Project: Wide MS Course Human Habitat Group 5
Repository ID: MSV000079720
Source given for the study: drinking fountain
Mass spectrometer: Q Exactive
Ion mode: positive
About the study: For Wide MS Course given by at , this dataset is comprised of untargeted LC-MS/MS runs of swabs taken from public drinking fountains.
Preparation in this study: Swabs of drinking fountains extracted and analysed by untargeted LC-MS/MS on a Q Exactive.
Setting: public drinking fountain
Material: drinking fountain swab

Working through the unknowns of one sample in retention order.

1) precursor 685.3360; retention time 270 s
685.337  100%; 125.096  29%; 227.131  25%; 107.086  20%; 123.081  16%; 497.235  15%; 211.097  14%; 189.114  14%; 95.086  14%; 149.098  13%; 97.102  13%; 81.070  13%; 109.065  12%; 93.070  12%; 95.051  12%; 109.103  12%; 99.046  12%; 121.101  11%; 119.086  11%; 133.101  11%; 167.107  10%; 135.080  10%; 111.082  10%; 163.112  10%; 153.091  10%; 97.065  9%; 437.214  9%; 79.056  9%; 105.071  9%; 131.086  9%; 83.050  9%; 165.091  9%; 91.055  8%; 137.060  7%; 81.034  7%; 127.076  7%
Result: Likely formula C32H54O14 ([M+Na]+, ion C32H54NaO14+). Another ion of the same compound would help confirm this. (p = 0.83).
Assigned peaks: 685.337: C32H54NaO14+ (precursor) | 497.235: C23H38NaO10+ (C9H16O4 lost) | 437.214: C21H34NaO8+ | 211.097: C11H15O4+ | 167.107: C10H15O2+ | 165.091: C10H13O2+ | 163.112: C11H15O+ | 137.060: C8H9O2+ | 131.086: C10H11+ | 127.076: C7H11O2+ | 119.086: C9H11+ | 109.065: C7H9O+ | 107.086: C8H11+ | 97.102: C7H13+ | 97.065: C6H9O+ | 95.086: C7H11+ | 93.070: C7H9+ | 91.055: C7H7+ | 83.050: C5H7O+ | 81.070: C6H9+ | 81.034: C5H5O+

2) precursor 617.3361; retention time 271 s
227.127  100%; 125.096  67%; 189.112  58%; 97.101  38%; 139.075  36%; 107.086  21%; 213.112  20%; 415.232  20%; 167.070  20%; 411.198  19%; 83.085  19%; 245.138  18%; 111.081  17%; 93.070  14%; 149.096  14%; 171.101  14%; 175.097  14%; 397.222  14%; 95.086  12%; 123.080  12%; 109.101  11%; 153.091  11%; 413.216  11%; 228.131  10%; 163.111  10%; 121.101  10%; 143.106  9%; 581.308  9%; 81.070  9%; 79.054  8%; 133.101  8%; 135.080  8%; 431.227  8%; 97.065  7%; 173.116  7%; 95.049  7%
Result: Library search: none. No confident formula. By mass alone: 171.101 C9H15O3+, 163.111 C11H15O+, 143.106 C8H15O2+, 111.081 C7H11O+, 109.101 C8H13+, 107.086 C8H11+, 97.101 C7H13+, 97.065 C6H9O+, 95.086 C7H11+, 95.049 C6H7O+, 93.070 C7H9+, 83.085 C6H11+, 81.070 C6H9+, 79.054 C6H7+.

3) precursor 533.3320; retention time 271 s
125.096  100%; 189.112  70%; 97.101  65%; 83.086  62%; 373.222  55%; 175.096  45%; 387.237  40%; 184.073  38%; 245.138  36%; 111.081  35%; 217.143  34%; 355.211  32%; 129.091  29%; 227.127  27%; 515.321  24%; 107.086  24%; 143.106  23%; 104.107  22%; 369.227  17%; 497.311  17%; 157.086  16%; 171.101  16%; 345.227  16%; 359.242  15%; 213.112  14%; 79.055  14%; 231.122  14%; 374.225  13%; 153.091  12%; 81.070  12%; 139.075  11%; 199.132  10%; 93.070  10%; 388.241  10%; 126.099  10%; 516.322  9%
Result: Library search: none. Formula candidates: C28H45N4O6+, score 0.13. Mass differences fit H2O to 515.321, 2 H2O to 497.311. By mass alone: 171.101 C9H15O3+, 157.086 C8H13O3+, 143.106 C8H15O2+, 129.091 C7H13O2+, 111.081 C7H11O+, 107.086 C8H11+, 104.107 C5H14NO+, 97.101 C7H13+, 93.070 C7H9+, 83.086 C6H11+, 81.070 C6H9+, 79.055 C6H7+. Often a marker: 104.107 (choline); isomers are possible.

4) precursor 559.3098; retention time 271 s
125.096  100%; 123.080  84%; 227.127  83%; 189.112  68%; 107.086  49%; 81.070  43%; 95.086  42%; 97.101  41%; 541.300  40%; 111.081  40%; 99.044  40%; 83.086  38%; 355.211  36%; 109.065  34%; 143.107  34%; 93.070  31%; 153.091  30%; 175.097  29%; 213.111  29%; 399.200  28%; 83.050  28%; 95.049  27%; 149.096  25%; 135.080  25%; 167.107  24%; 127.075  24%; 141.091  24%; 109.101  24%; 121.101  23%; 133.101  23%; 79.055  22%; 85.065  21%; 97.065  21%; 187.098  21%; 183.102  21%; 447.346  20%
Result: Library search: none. Formula candidates: C28H47O11+, score 0.86. The first would be C28H46O11 as [M+H]+. Under C28H47O11+: fragments: 541.300 C28H45O10+, 399.200 C20H31O8+, 355.211 C19H31O6+, 227.127 C12H19O4+, 213.111 C11H17O4+, 189.112 C9H17O4+, 183.102 C10H15O3+, 167.107 C10H15O2+, 143.107 C8H15O2+, 141.091 C8H13O2+, 127.075 C7H11O2+, 111.081 C7H11O+, 109.101 C8H13+, 109.065 C7H9O+, 107.086 C8H11+, 99.044 C5H7O2+, 97.101 C7H13+, 97.065 C6H9O+, 95.086 C7H11+, 95.049 C6H7O+, 93.070 C7H9+, 85.065 C5H9O+, 83.086 C6H11+, 83.050 C5H7O+, 81.070 C6H9+, 79.055 C6H7+. Mass differences fit H2O to 541.300.

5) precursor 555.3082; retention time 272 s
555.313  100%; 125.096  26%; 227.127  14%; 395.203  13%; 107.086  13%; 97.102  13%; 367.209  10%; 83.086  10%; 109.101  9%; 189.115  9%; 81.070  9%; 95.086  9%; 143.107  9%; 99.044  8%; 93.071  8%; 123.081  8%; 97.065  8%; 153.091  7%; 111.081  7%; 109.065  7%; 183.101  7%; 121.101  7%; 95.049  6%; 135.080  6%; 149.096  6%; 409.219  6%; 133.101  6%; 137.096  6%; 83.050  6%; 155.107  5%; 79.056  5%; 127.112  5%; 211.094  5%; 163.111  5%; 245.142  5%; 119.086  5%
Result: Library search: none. No confident formula. By mass alone: 163.111 C11H15O+, 155.107 C9H15O2+, 143.107 C8H15O2+, 137.096 C9H13O+, 127.112 C8H15O+, 119.086 C9H11+, 111.081 C7H11O+, 109.101 C8H13+, 109.065 C7H9O+, 107.086 C8H11+, 99.044 C5H7O2+, 97.102 C7H13+, 97.065 C6H9O+, 95.086 C7H11+, 95.049 C6H7O+, 83.086 C6H11+, 83.050 C5H7O+, 81.070 C6H9+.

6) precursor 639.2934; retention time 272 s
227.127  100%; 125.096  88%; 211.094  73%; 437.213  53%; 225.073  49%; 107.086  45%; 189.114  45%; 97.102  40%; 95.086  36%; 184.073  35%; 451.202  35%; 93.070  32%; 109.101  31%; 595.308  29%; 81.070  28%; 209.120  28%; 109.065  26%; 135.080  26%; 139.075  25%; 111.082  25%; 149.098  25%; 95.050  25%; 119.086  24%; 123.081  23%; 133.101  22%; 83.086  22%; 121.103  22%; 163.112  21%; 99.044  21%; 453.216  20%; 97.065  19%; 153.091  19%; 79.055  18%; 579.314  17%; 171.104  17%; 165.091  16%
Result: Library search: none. No confident formula. By mass alone: 163.112 C11H15O+, 119.086 C9H11+, 109.101 C8H13+, 109.065 C7H9O+, 107.086 C8H11+, 99.044 C5H7O2+, 97.102 C7H13+, 97.065 C6H9O+, 95.086 C7H11+, 93.070 C7H9+, 83.086 C6H11+, 81.070 C6H9+, 79.055 C6H7+.

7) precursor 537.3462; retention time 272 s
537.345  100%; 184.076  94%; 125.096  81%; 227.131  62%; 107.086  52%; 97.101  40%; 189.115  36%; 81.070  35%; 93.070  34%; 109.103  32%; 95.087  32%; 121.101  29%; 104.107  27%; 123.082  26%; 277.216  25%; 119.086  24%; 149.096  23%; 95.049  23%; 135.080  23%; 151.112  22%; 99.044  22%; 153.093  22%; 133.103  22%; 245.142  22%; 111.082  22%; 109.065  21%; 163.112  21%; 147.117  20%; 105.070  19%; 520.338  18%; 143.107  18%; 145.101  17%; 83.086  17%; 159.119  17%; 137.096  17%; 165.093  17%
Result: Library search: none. Formula candidates: C36H45N2O2+, score 0.28. By mass alone: 163.112 C11H15O+, 151.112 C10H15O+, 147.117 C11H15+, 145.101 C11H13+, 143.107 C8H15O2+, 137.096 C9H13O+, 119.086 C9H11+, 109.065 C7H9O+, 107.086 C8H11+, 105.070 C8H9+, 104.107 C5H14NO+, 99.044 C5H7O2+, 97.101 C7H13+, 95.049 C6H7O+, 93.070 C7H9+, 83.086 C6H11+, 81.070 C6H9+. Often a marker: 104.107 (choline); isomers are possible.

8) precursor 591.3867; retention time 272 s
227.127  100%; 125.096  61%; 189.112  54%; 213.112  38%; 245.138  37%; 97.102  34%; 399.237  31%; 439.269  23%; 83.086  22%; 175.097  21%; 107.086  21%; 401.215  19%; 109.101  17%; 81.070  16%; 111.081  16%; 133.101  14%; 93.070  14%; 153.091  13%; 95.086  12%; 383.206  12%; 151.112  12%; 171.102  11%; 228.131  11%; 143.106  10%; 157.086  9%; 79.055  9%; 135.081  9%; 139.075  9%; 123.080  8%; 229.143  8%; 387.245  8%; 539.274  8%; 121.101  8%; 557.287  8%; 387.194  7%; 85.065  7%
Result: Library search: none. Formula candidates: C34H55O8+, score 0.40. By mass alone: 171.102 C9H15O3+, 157.086 C8H13O3+, 151.112 C10H15O+, 143.106 C8H15O2+, 111.081 C7H11O+, 109.101 C8H13+, 107.086 C8H11+, 97.102 C7H13+, 95.086 C7H11+, 93.070 C7H9+, 85.065 C5H9O+, 83.086 C6H11+, 81.070 C6H9+, 79.055 C6H7+.

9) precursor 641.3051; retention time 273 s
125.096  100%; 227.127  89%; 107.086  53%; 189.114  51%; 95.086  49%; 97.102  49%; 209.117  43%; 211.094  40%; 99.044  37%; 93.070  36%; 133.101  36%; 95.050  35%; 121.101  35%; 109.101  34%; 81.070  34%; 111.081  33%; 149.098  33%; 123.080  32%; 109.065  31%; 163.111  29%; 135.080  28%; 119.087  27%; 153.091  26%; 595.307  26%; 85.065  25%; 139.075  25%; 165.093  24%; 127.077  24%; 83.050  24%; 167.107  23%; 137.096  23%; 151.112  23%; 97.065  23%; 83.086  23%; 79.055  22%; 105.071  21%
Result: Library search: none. No confident formula. By mass alone: 151.112 C10H15O+, 137.096 C9H13O+, 111.081 C7H11O+, 109.101 C8H13+, 109.065 C7H9O+, 107.086 C8H11+, 99.044 C5H7O2+, 97.102 C7H13+, 97.065 C6H9O+, 95.086 C7H11+, 95.050 C6H7O+, 93.070 C7H9+, 85.065 C5H9O+, 83.086 C6H11+, 83.050 C5H7O+, 81.070 C6H9+, 79.055 C6H7+.

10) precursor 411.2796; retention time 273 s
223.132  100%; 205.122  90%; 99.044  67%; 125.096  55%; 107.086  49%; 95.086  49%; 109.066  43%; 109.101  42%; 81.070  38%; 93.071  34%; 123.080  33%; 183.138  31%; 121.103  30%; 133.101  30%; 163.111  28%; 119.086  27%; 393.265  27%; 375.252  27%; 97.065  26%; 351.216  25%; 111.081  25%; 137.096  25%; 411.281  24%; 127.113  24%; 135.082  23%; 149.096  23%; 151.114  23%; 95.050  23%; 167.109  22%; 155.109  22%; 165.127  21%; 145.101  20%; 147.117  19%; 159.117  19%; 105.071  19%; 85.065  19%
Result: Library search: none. No confident formula. By mass alone: 165.127 C11H17O+, 159.117 C12H15+, 147.117 C11H15+, 145.101 C11H13+, 137.096 C9H13O+, 119.086 C9H11+, 111.081 C7H11O+, 109.101 C8H13+, 107.086 C8H11+, 99.044 C5H7O2+, 97.065 C6H9O+, 95.086 C7H11+, 95.050 C6H7O+, 85.065 C5H9O+, 81.070 C6H9+.

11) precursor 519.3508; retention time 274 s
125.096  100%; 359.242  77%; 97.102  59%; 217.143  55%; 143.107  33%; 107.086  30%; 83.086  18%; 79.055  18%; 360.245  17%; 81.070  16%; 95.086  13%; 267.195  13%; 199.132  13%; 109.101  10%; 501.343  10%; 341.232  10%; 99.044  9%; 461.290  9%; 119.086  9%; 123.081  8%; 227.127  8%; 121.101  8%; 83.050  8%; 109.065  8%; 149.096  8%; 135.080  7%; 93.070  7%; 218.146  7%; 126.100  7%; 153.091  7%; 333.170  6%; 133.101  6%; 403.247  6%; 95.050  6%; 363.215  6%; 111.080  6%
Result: Ion formula probably C27H51O9+.
Assigned peaks: 501.343: C27H49O8+ (H2O lost) | 403.247: C24H35O5+ (C3H16O4 lost) | 359.242: C19H35O6+ (C8H16O3 lost) | 341.232: C19H33O5+ (C8H18O4 lost) | 267.195: C16H27O3+ | 227.127: C12H19O4+ | 217.143: C11H21O4+ | 199.132: C11H19O3+ | 143.107: C8H15O2+ | 119.086: C9H11+ | 111.080: C7H11O+ | 109.101: C8H13+ | 109.065: C7H9O+ | 107.086: C8H11+ | 99.044: C5H7O2+ | 97.102: C7H13+ | 95.086: C7H11+ | 95.050: C6H7O+ | 93.070: C7H9+ | 83.086: C6H11+ | 83.050: C5H7O+ | 81.070: C6H9+ | 79.055: C6H7+

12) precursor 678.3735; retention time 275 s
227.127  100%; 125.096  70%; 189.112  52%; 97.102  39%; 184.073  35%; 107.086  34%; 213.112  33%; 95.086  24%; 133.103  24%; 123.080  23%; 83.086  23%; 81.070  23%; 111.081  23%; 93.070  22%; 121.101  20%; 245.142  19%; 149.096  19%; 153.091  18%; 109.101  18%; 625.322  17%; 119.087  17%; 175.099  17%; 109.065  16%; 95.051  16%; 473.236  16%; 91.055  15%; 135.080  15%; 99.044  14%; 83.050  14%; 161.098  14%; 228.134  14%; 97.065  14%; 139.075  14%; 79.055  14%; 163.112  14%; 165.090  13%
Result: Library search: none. No confident formula. By mass alone: 163.112 C11H15O+, 111.081 C7H11O+, 109.101 C8H13+, 109.065 C7H9O+, 107.086 C8H11+, 99.044 C5H7O2+, 97.102 C7H13+, 97.065 C6H9O+, 95.086 C7H11+, 93.070 C7H9+, 91.055 C7H7+, 83.086 C6H11+, 83.050 C5H7O+, 81.070 C6H9+, 79.055 C6H7+. Often a marker: 91.055 (benzyl or tropylium); isomers are possible.

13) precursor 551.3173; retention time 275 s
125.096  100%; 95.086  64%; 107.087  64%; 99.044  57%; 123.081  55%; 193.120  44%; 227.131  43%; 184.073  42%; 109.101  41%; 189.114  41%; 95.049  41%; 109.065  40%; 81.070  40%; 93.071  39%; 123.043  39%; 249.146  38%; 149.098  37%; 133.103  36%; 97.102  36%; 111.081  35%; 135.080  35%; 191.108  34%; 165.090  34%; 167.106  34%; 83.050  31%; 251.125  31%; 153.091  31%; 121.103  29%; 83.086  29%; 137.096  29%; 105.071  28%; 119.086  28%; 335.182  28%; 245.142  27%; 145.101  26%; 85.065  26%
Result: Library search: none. No confident formula. By mass alone: 145.101 C11H13+, 137.096 C9H13O+, 119.086 C9H11+, 111.081 C7H11O+, 109.101 C8H13+, 109.065 C7H9O+, 99.044 C5H7O2+, 97.102 C7H13+, 95.086 C7H11+, 95.049 C6H7O+, 85.065 C5H9O+, 83.086 C6H11+, 83.050 C5H7O+, 81.070 C6H9+.

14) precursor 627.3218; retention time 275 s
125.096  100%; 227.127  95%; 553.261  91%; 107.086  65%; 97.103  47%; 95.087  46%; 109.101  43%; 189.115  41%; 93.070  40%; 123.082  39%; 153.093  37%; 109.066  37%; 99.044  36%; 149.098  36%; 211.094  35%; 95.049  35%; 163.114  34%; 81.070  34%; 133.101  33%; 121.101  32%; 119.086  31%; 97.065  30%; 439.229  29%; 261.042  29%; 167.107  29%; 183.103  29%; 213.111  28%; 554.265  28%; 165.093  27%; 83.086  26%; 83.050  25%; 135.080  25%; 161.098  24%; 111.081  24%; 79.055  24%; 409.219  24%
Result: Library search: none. No confident formula. By mass alone: 119.086 C9H11+, 111.081 C7H11O+, 109.101 C8H13+, 107.086 C8H11+, 99.044 C5H7O2+, 97.065 C6H9O+, 95.049 C6H7O+, 93.070 C7H9+, 83.086 C6H11+, 83.050 C5H7O+, 81.070 C6H9+, 79.055 C6H7+.

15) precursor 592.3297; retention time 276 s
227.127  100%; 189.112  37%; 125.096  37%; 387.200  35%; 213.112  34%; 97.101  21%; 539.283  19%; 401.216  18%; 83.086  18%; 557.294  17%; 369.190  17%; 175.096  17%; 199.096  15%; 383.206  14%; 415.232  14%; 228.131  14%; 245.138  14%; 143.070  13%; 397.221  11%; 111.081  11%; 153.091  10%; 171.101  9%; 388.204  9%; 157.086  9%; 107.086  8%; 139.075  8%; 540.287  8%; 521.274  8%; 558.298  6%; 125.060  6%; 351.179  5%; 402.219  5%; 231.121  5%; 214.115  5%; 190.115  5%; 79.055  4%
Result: Ion formula probably C28H50NO12+.
Assigned peaks: 557.294: C28H45O11+ (H2O + NH3 lost) | 539.283: C28H43O10+ (2 H2O + NH3 lost) | 521.274: C28H41O9+ (H9NO3 lost) | 415.232: C21H35O8+ (C7H15NO4 lost) | 401.216: C20H33O8+ (C8H17NO4 lost) | 397.221: C21H33O7+ (C7H17NO5 lost) | 387.200: C19H31O8+ | 383.206: C20H31O7+ | 369.190: C19H29O7+ | 245.138: C12H21O5+ | 227.127: C12H19O4+ | 213.112: C11H17O4+ | 199.096: C10H15O4+ | 189.112: C9H17O4+ | 175.096: C8H15O4+ | 171.101: C9H15O3+ | 157.086: C8H13O3+ | 143.070: C7H11O3+ | 139.075: C8H11O2+ | 125.060: C7H9O2+ | 111.081: C7H11O+ | 107.086: C8H11+ | 97.101: C7H13+ | 83.086: C6H11+ | 79.055: C6H7+

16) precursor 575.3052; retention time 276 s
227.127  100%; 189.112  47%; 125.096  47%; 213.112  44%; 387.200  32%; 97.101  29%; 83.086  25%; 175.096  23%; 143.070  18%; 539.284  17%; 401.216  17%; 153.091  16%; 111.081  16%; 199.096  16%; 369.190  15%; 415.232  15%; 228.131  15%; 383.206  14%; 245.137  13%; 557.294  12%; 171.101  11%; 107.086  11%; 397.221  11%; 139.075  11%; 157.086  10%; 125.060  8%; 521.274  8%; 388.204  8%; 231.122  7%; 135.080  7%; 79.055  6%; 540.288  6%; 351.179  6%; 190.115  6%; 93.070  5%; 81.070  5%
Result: Ion formula probably C28H47O12+.
Assigned peaks: 557.294: C28H45O11+ (H2O lost) | 539.284: C28H43O10+ (2 H2O lost) | 521.274: C28H41O9+ (3 H2O lost) | 415.232: C21H35O8+ (C7H12O4 lost) | 401.216: C20H33O8+ (C8H14O4 lost) | 397.221: C21H33O7+ (C7H14O5 lost) | 387.200: C19H31O8+ (C9H16O4 lost) | 383.206: C20H31O7+ (C8H16O5 lost) | 369.190: C19H29O7+ | 351.179: C19H27O6+ | 245.137: C12H21O5+ | 227.127: C12H19O4+ | 213.112: C11H17O4+ | 199.096: C10H15O4+ | 189.112: C9H17O4+ | 175.096: C8H15O4+ | 171.101: C9H15O3+ | 157.086: C8H13O3+ | 143.070: C7H11O3+ | 139.075: C8H11O2+ | 125.060: C7H9O2+ | 111.081: C7H11O+ | 107.086: C8H11+ | 97.101: C7H13+ | 93.070: C7H9+ | 83.086: C6H11+ | 81.070: C6H9+ | 79.055: C6H7+
